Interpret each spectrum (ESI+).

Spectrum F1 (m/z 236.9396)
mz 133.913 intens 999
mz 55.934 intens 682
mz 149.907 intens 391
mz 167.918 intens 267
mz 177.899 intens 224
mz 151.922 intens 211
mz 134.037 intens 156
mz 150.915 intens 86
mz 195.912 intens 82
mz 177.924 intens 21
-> Reads as inorganic or metal-containing ion. Confidence 0.80. Elutes at 49 s.

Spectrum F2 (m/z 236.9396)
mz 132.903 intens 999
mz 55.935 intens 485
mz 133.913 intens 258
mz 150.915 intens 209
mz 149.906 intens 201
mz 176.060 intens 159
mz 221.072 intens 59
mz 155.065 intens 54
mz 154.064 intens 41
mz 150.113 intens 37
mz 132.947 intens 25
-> Reads as inorganic or metal-containing ion. Confidence 0.80. Elutes at 50 s.

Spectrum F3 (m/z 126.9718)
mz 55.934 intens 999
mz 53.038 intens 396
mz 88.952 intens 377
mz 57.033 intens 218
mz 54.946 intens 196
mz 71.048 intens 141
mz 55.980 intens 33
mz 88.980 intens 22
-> Reads as inorganic or metal-containing ion. Confidence 0.80. Elutes at 50 s.

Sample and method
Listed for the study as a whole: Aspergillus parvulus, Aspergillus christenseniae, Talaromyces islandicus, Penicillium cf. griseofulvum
MS platform: 6545 Q-TOF LC/MS
Project: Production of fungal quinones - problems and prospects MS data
